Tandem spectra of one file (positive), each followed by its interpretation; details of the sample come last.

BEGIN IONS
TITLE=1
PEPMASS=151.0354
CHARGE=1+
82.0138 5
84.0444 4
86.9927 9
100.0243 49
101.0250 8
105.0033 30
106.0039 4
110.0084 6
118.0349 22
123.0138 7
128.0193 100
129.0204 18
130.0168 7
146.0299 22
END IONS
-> Reads as magnesium adduct ion (MgC5H7N2O2+). Estimated probability 0.79. Eluted at 0.3 min.

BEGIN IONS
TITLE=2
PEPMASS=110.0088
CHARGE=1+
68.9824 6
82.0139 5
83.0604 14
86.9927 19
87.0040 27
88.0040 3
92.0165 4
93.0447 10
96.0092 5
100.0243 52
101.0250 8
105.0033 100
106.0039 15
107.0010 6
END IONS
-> Reads as magnesium adduct ion (MgC3H4NO2+). Estimated probability 0.96. Eluted at 0.3 min.

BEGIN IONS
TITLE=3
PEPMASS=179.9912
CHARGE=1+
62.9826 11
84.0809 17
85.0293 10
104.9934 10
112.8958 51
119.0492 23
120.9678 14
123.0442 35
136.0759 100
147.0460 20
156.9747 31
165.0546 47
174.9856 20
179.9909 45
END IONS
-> Unassigned. Eluted at 0.3 min.

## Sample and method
Organism: Mus musculus
Mass spectrometer: Q-Exactive
Study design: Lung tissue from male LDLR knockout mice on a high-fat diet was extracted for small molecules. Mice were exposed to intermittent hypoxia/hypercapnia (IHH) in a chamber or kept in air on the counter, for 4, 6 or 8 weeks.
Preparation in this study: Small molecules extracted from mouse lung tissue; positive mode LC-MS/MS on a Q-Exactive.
Setting: On counter
Method: positive mode LC-MS/MS, Q-Exactive
Time: 6 weeks
Treatment: air control
Genotype: LDLR knockout
Medium: high-fat diet
Latitude and longitude as deposited: 32.84 N, 117.26 W
Material: lung tissue
Project: Mouse Lung Tissue Extract
